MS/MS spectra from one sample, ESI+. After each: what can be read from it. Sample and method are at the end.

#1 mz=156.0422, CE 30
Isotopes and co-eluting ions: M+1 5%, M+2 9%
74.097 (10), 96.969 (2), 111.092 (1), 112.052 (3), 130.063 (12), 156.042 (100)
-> Mass differences fit CO2 to 112.052, C3H9N to 96.969. Elutes at 419 s.

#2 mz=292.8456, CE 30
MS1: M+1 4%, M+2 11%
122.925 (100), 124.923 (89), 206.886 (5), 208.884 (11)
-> Likely inorganic or metal-containing ion. Elutes at 420 s.

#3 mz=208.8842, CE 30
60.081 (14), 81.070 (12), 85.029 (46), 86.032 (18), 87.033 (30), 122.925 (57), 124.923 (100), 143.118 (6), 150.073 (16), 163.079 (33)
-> Likely inorganic or metal-containing ion. A better scan would help confirm this. Elutes at 421 s.

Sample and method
Organism: Arabidopsis thaliana
MS platform: Thermo Q Exactive HF hybrid Orbitrap
Run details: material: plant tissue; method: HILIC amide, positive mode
Title: Arabidopsis Nit1 knockout metabolomics
